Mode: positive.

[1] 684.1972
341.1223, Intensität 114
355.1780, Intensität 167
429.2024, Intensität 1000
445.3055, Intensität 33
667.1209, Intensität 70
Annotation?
Reads as siloxane background ion. A better scan would help confirm this. It comes off at 0.5 min.

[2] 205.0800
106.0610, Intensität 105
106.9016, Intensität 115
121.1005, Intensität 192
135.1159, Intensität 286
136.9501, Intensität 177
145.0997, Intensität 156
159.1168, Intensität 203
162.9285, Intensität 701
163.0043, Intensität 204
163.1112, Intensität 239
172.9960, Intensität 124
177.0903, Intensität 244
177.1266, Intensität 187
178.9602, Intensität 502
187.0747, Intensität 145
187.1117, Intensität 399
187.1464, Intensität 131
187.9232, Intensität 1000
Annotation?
Not annotated. It comes off at 1.3 min.

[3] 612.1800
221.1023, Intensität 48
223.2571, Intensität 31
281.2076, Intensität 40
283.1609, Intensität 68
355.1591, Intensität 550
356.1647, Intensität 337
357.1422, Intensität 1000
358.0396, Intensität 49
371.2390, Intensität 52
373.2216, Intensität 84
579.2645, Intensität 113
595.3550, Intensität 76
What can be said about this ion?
Reads as siloxane background ion. A better scan would help confirm this. It comes off at 1.6 min.

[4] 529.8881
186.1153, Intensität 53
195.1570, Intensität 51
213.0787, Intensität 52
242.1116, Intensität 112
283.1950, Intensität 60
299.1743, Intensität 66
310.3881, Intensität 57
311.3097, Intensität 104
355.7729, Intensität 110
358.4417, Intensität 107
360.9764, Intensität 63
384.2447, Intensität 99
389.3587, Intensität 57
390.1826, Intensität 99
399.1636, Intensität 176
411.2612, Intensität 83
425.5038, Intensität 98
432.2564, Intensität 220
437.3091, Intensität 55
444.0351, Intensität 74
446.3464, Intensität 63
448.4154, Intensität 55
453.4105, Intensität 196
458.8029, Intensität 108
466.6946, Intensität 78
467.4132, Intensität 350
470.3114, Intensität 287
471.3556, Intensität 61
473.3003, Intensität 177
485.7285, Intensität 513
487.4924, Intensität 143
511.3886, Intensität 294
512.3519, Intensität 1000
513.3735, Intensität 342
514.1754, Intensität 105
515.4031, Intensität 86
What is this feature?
Reads as inorganic or metal-containing ion. A better scan would help confirm this. It comes off at 2.0 min.

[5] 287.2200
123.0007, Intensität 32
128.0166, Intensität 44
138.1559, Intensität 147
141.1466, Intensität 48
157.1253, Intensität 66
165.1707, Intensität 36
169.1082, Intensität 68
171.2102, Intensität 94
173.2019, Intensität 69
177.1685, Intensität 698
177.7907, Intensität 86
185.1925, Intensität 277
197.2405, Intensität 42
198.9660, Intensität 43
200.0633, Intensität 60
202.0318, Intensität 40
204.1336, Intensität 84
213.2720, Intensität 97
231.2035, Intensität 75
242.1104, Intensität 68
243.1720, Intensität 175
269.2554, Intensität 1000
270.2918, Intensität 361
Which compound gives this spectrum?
By mass alone: 171.2102 C12H27+. It comes off at 2.0 min.

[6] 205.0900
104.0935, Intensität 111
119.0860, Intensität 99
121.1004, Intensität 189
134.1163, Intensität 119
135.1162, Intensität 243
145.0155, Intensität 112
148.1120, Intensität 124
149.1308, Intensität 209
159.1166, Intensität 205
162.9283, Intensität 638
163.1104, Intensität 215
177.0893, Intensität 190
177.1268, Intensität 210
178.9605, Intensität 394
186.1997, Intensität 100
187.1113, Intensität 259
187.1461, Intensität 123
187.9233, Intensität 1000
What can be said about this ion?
By mass alone: 159.1166 C12H15+, 134.1163 C6H16NO2+. It comes off at 2.3 min.

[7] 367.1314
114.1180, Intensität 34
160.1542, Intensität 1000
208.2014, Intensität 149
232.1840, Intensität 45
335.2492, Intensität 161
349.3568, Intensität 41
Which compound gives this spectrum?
Ion formula C17H23N2O5S+; adduct and structure open. A better scan would help confirm this. Some main peaks are unassigned, so the spectrum may be mixed. It comes off at 3.0 min.

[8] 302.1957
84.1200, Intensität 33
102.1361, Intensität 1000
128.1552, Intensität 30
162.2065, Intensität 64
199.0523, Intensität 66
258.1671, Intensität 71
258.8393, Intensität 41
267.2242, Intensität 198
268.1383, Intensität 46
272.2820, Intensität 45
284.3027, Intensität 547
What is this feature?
Ion formula C15H28NO5+; adduct and structure open. A better scan would help confirm this. Some main peaks are unassigned, so the spectrum may be mixed. It comes off at 3.0 min.

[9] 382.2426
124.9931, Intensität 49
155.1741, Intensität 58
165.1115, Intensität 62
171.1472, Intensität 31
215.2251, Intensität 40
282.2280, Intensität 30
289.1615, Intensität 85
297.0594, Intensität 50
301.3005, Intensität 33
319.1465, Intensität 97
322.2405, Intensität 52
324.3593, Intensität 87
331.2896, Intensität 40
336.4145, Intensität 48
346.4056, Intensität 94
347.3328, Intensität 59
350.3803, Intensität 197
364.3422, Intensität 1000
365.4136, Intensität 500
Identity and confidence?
Tentative composition C17H36NO8+. Another ion of the same compound would help confirm this. Some main peaks are unassigned, so the spectrum may be mixed. It comes off at 4.3 min.

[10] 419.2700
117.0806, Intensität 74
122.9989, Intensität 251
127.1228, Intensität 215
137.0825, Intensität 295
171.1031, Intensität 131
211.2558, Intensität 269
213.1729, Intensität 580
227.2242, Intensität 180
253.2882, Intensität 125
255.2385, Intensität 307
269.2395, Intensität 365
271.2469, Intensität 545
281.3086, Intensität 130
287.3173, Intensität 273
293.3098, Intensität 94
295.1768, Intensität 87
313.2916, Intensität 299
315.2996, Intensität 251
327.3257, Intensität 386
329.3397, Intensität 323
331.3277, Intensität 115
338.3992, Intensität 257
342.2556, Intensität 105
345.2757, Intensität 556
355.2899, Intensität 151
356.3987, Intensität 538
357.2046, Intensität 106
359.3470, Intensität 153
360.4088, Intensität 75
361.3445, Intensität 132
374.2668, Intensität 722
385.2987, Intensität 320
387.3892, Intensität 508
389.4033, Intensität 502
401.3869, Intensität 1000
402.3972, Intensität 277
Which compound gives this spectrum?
By mass alone: 127.1228 C7H15N2+. It comes off at 4.9 min.

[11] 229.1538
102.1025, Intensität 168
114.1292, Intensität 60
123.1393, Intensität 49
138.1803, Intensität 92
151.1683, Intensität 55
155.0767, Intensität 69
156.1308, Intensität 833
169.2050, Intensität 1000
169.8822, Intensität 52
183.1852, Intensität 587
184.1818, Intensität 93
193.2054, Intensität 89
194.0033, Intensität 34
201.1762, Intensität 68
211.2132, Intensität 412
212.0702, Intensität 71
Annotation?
Ion formula C11H21N2O3+; adduct and structure open. A better scan would help confirm this. Some main peaks are unassigned, so the spectrum may be mixed. It comes off at 5.2 min.

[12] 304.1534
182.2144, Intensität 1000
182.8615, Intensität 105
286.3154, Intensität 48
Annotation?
Tentative composition C17H22NO4+. Some main peaks are unassigned, so the spectrum may be mixed. It comes off at 5.4 min.

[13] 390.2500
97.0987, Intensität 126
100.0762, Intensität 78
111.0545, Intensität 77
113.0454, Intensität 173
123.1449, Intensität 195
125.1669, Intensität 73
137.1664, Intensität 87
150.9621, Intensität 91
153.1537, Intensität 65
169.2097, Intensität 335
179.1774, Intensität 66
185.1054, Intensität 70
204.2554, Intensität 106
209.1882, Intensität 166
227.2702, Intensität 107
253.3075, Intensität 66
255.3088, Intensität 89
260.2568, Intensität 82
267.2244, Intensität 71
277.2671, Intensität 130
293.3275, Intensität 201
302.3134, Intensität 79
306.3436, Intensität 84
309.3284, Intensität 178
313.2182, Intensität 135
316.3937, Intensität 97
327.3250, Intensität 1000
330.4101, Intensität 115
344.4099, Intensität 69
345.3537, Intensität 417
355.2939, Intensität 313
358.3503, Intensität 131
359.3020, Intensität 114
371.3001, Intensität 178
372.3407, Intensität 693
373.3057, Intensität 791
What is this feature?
By mass alone: 111.0545 C5H7N2O+, 100.0762 C5H10NO+. It comes off at 5.6 min.

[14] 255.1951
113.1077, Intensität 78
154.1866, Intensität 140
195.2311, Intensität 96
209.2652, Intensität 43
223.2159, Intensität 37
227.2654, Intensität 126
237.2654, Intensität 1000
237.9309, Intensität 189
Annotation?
Ion formula C15H27O3+; adduct and structure open. A better scan would help confirm this. Some main peaks are unassigned, so the spectrum may be mixed. It comes off at 7.6 min.

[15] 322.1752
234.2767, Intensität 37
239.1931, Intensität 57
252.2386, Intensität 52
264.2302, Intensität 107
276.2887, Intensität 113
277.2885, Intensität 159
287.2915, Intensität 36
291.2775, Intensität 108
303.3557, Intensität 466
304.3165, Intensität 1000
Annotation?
Tentative composition C16H24N3O4+. It comes off at 8.7 min.

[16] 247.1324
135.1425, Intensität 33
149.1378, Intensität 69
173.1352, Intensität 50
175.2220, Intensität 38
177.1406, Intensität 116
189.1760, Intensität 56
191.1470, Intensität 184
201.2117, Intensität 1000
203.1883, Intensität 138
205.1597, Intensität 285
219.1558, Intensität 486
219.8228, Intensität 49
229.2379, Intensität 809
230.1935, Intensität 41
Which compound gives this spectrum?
Ion formula C15H19O3+; adduct and structure open. A better scan would help confirm this. Some main peaks are unassigned, so the spectrum may be mixed. It comes off at 9.0 min.

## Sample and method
Sample origin: Homo sapiens
Acquired on: LTQ Orbitrap Velos
Study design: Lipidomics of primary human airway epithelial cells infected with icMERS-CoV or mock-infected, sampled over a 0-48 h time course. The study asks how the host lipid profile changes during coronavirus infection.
Sample metadata: time: 36 h; material: primary human airway epithelial cells; treatment: icMERS-CoV infection; method: lipidomics LC-MS/MS positive mode, HSS T3 column, LTQ Orbitrap Velos
Data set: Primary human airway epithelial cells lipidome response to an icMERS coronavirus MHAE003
